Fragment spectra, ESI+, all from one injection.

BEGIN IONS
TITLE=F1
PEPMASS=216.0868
81.033 999 C5H5O+
82.037 42
136.061 70 C5H6N5+
216.087 250 precursor
END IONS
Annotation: Likely kinetin, c1coc(CNc2[nH]cnc3ncnc2-3)c1 or a close isomer (C10H9N5O, [M+H]+). Observed at 1.1 min.
Chance of each structure for C10H9N5O [M+H]+: kinetin, c1coc(CNc2[nH]cnc3ncnc2-3)c1, p=44%; N-(furan-2-ylmethyl)-1H-pyrazolo[5,4-d]pyrimidin-4-amine, c1coc(CN=c2ncnc3[nH][nH]cc2-3)c1, p=4%; other, p=52%

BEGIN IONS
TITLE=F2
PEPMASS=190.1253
78.000 149 CH4NOS+
86.097 25 C5H12N+
134.063 144 C5H12NOS+
190.126 999 precursor
END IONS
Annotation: Ion C9H20NOS+, likely [M+H]+ of C9H19NOS; structure open. Observed at 6.7 min.

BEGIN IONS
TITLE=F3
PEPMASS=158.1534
102.091 186 C5H12NO+
103.095 13
158.154 999 precursor
END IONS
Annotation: Tentative composition C9H20NO+. Observed at 7.9 min.

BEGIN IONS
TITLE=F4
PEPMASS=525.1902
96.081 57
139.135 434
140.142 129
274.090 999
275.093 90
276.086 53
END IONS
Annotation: By mass alone: 140.142 C9H18N+, 96.081 C6H10N+. No formula scored well. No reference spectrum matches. Observed at 10.2 min.

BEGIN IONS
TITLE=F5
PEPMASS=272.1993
159.067 187
160.072 45
172.075 92 C11H10NO+
270.186 56
272.200 999 precursor
END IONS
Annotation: Tentatively 2-Nonylquinolin-4(1h)-One, CCCCCCCCCc1cc(=O)c2ccccc2[nH]1 (C18H25NO, [M+H]+). Class: Quinolines and derivatives. Observed at 10.6 min.
Chance of each structure for C18H25NO [M+H]+: 2-Nonylquinolin-4(1h)-One, CCCCCCCCCc1cc(=O)c2ccccc2[nH]1, p=63%; 3-methyl-2-octyl-1H-quinolin-4-one, CCCCCCCCc1[nH]c2ccccc2c(=O)c1C, p=4%; other, p=33%

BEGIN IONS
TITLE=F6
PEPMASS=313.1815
71.085 57 C5H11+
91.054 999 C7H7+
92.057 71
105.070 82 C8H9+
107.048 68 C7H7O+
131.085 51 C10H11+
157.121 95 C9H17O2+
159.010 57 C6H7O3S+
171.010 57 C7H7O3S+
313.183 740 precursor
END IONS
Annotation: Likely 4-undecylbenzenesulfonic acid, CCCCCCCCCCCc1ccc(S(=O)(=O)O)cc1 or a close isomer (C17H28O3S, [M+H]+). Class: Benzene and substituted derivatives. Observed at 10.6 min.
Chance of each structure for C17H28O3S [M+H]+: 4-undecylbenzenesulfonic acid, CCCCCCCCCCCc1ccc(S(=O)(=O)O)cc1, p=73%; other, p=27%

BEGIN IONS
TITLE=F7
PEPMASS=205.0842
74.989 81
116.052 188
121.028 117 C7H5O2+
144.175 54
148.078 241
149.023 999 C8H5O3+
150.026 78
172.114 59
END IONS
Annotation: Tentative composition C12H13O3+. Observed at 12.4 min.

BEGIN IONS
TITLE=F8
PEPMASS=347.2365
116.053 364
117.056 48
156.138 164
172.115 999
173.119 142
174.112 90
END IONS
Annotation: Ranked ion formulas (unconfirmed): C17H35N2O3S+, score 0.17. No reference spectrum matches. Observed at 16.2 min.

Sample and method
Organisms in the study include: Burkholderia cenocepacia J2315, Burkholderia cenocepacia K56-2Valvano
Mass spectrometer: impact II
Preparation in this study: Cultures extracted with ethyl acetate or C18 SPE; extracts analysed by UPLC-HRMS/MS on a Bruker impact II in positive mode.
Sample: method: positive mode, impact II; medium: M9 minimal medium; extract: C18 SPE
Title: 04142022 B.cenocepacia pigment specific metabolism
